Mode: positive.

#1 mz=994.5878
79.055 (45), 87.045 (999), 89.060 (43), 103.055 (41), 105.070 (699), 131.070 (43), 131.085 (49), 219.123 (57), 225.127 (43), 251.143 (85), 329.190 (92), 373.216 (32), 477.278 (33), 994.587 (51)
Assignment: Small ions: 105.070 C8H9+, 87.045 C4H7O2+. Collision energy 27.5.

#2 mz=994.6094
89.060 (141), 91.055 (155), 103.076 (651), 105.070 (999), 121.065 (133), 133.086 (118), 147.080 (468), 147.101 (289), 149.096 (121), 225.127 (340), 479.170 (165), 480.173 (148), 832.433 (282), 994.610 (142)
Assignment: Small ions: 149.096 C10H13O+, 133.086 C6H13O3+, 121.065 C8H9O+, 105.070 C8H9+, 103.076 C5H11O2+, 91.055 C7H7+, 89.060 C4H9O2+. Commonly read as 91.055 (benzyl or tropylium), though other structures fit. Collision energy 27.5.

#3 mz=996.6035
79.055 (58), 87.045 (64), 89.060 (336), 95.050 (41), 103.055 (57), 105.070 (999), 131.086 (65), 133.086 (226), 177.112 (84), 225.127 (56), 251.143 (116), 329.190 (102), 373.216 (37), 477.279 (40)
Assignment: Small ions: 133.086 C6H13O3+, 131.086 C10H11+, 105.070 C8H9+, 103.055 C8H7+, 89.060 C4H9O2+, 87.045 C4H7O2+, 79.055 C6H7+. Commonly read as 133.086 (polyethylene glycol unit), 89.060 (polyethylene glycol unit), though other structures fit. Collision energy 27.5.

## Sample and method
Source given for the study: Scutellaria barbata
Acquired on: Q Exactive
Study: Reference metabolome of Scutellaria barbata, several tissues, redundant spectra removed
